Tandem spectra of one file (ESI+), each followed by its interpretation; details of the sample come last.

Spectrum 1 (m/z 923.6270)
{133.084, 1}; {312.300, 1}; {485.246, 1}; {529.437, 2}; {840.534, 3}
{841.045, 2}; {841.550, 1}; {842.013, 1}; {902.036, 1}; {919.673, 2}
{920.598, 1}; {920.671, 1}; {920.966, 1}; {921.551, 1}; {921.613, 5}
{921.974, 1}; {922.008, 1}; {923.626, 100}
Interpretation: Ion formula probably C46H92NaO16+. A better scan would help confirm this. RT = 5.7 min

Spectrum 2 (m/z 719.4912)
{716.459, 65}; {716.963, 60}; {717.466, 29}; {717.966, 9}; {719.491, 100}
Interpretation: Ion formula probably C36H72NaO12+. Some main peaks are unassigned, so the spectrum may be mixed. RT = 5.4 min

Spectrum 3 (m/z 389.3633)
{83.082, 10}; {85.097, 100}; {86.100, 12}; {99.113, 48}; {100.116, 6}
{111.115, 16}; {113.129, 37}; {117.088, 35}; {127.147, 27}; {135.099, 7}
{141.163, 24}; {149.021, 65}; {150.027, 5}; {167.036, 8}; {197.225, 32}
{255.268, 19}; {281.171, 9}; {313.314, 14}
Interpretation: Ion formula probably C23H49O4+. Some main peaks are unassigned, so the spectrum may be mixed. RT = 5.9 min

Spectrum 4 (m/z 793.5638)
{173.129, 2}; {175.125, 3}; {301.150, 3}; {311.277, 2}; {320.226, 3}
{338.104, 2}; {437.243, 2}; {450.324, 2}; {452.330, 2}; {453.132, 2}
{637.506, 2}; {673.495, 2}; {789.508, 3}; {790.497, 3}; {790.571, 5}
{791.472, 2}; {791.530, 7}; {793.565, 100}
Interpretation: Ion formula probably C44H83NaO8P+. Another ion of the same compound would help confirm this. RT = 5.6 min

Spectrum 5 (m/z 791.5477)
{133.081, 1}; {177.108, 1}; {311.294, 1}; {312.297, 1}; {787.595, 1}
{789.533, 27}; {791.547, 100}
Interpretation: Ion formula probably C44H81NaO8P+. Another ion of the same compound would help confirm this. RT = 5.8 min

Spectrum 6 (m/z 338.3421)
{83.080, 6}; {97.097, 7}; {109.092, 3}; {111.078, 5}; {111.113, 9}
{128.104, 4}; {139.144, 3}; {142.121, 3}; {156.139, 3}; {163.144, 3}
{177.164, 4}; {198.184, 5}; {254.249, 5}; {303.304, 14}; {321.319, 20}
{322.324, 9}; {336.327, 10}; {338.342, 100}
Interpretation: Ion formula probably C22H44NO+. RT = 6.0 min

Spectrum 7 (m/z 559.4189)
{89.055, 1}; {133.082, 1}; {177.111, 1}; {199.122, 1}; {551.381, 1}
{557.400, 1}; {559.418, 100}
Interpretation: Composition C29H60NaO8+; not identified further. Another ion of the same compound would help confirm this. RT = 5.5 min

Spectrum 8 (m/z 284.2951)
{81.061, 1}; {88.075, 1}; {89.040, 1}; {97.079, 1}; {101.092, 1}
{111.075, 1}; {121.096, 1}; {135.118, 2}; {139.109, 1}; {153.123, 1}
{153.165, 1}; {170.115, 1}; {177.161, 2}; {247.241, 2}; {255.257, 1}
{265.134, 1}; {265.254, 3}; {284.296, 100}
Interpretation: Ion formula probably C18H38NO+. RT = 5.5 min

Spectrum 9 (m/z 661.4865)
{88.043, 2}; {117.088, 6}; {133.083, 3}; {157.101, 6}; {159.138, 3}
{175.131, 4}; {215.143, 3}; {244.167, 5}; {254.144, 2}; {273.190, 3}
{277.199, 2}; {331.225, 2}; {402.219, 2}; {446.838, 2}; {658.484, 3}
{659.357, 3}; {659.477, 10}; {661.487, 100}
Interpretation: Composition C34H70NaO10+; not identified further. Another ion of the same compound would help confirm this. RT = 5.7 min

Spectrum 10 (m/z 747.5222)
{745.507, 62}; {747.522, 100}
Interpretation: Ion formula probably C38H76NaO12+. RT = 5.8 min

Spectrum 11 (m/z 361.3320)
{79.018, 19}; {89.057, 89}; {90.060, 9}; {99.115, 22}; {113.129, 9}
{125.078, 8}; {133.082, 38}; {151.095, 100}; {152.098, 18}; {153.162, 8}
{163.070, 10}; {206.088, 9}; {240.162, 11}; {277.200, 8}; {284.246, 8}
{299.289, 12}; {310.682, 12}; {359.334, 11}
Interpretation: Ion formula probably C21H45O4+. A better scan would help confirm this. RT = 5.5 min

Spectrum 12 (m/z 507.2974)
{133.084, 4}; {171.139, 5}; {427.340, 100} "C23H48NaO5+ (loss of SO3)"; {428.343, 29}
Interpretation: Tentatively CCCCCCCCCCCCCCCOCCOCCOCCOCCOS(=O)(=O)O or a related isomer (C23H48O8S, [M+Na]+). Likely class: Organic sulfuric acids and derivatives. RT = 5.9 min.
Possible structures for C23H48O8S [M+Na]+ (probability): CCCCCCCCCCCCCCCOCCOCCOCCOCCOS(=O)(=O)O (0.68); other (0.32)

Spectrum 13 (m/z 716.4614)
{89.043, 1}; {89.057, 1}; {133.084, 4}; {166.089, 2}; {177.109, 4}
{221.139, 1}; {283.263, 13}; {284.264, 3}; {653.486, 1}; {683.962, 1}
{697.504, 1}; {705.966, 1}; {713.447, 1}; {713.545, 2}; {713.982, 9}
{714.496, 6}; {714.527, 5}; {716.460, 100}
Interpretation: Ion formula probably C34H70NO12S+. A better scan would help confirm this. RT = 5.4 min

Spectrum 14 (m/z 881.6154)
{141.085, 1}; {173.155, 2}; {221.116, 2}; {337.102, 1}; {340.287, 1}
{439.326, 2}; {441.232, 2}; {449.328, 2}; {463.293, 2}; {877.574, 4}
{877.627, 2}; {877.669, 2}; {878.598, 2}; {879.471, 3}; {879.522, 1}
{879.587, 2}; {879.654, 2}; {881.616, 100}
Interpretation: Ion formula probably C44H90NaO15+. Another ion of the same compound would help confirm this. RT = 5.6 min

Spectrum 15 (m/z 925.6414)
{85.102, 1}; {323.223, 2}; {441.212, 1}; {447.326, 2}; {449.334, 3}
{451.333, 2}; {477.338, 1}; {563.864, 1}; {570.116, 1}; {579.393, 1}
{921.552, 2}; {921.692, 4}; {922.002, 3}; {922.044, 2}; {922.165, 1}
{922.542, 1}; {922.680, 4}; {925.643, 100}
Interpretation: Ion formula probably C46H94NaO16+. Another ion of the same compound would help confirm this. RT = 5.6 min

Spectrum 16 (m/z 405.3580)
{85.097, 12}; {89.056, 88}; {90.060, 3}; {107.062, 7}; {113.133, 13} "C8H17+"
{127.147, 5} "C9H19+"; {133.084, 59}; {141.159, 6}; {151.093, 14}; {163.142, 4}
{177.107, 23}; {195.120, 81} "C8H19O5+"; {195.152, 3}; {196.123, 11}; {211.243, 4}
{349.283, 5}; {361.331, 5} "C21H45O4+ (loss of C2H4O)"; {405.358, 100} "C23H49O5+ (precursor)"
Interpretation: Composition C23H49O5+; not identified further. Likely class: Organooxygen compounds. A better scan would help confirm this. RT = 5.5 min

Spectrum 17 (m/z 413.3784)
{95.083, 5}; {145.102, 8} "C11H13+"; {159.112, 6}; {161.129, 6}; {173.128, 6}
{175.147, 5} "C13H19+"; {187.149, 5} "C14H19+"; {201.160, 12}; {241.194, 6} "C18H25+"; {255.209, 10} "C19H27+"
{273.227, 5}; {275.273, 11} "C20H35+"; {287.277, 9}; {395.368, 89} "C29H47+ (loss of H2O)"; {396.380, 14}
{397.368, 8}; {411.307, 43}; {413.379, 100} "C29H49O+ (precursor)"
Interpretation: Ion formula probably C29H49O+. RT = 5.7 min.
Possible structures for C29H48O [M+H]+ (probability): 24-Methylenelophenol, C=C(CCC(C)C1CCC2C3=CCC4C(C)C(O)CCC4(C)C3CCC21C)C(C)C (0.25); 4,4-dimethyl-8,14-cholestadien-3beta-ol, CC(C)CCCC(C)C1CC=C2C3=C(CCC21C)C1(C)CCC(O)C(C)(C)C1CC3 (0.05); CCC(CCC(C)C1CCC2C3C=CC4(O)CC=CCC4(C)C3CCC12C)C(C)C (0.05); other (0.65)

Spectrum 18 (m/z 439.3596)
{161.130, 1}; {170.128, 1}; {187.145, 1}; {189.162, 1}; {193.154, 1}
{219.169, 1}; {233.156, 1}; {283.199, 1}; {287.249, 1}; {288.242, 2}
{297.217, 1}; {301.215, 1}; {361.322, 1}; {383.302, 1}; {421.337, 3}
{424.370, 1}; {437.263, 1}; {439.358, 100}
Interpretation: Ion formula probably C30H47O2+. A better scan would help confirm this. RT = 5.9 min

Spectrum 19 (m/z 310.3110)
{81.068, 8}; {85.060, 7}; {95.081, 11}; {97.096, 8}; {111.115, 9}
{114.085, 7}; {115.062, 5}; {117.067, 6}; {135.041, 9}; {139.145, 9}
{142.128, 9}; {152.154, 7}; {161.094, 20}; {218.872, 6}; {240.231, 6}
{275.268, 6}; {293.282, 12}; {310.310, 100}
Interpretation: Ion formula probably C20H40NO+. RT = 5.6 min

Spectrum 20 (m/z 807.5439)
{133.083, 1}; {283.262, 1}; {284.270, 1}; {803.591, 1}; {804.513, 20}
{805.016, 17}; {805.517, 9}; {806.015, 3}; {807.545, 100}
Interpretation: Ion formula probably C40H80NaO14+. RT = 5.4 min

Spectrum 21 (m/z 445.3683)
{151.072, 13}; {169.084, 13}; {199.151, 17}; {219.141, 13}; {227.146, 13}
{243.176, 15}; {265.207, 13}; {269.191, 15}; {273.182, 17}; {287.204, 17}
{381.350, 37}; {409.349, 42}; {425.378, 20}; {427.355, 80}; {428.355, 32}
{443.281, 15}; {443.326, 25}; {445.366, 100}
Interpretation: Ion formula probably C29H49O3+. RT = 5.6 min

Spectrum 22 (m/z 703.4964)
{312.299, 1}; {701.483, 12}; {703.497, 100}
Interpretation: Composition C36H72NaO11+; not identified further. Another ion of the same compound would help confirm this. RT = 5.8 min

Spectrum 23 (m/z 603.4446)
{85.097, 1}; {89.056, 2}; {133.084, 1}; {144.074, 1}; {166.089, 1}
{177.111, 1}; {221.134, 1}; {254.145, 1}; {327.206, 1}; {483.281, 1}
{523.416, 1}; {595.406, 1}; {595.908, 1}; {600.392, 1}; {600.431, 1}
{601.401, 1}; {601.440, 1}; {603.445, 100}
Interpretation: Composition C31H64NaO9+; not identified further. Another ion of the same compound would help confirm this. RT = 5.5 min

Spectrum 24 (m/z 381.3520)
{81.066, 4}; {97.097, 3}; {133.100, 5} "C10H13+"; {145.099, 12}; {147.115, 10} "C11H15+"
{151.145, 3}; {157.099, 7} "C12H13+"; {159.115, 8} "C12H15+"; {161.132, 3} "C12H17+"; {173.133, 4} "C13H17+"
{189.161, 3} "C14H21+"; {199.146, 4} "C15H19+"; {213.163, 4} "C16H21+"; {233.225, 3} "C17H29+"; {241.193, 5} "C18H25+"
{261.261, 3}; {275.272, 3} "C20H35+"; {381.352, 100} "C28H45+ (precursor)"
Interpretation: Composition C28H45+; not identified further. Likely class: Steroids and steroid derivatives. RT = 5.8 min

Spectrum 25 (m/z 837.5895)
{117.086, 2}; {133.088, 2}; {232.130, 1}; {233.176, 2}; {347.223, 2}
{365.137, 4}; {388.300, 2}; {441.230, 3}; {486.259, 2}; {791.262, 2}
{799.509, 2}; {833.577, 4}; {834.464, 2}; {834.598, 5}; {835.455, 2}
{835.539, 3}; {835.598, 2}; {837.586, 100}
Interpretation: Ion formula probably C42H86NaO14+. Another ion of the same compound would help confirm this. RT = 5.6 min

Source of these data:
Organism or sample type: Homo sapiens
Mass spectrometer: maXis
Material: skin
Clinical group: healthy
Project: DrugMetabolism
Tags: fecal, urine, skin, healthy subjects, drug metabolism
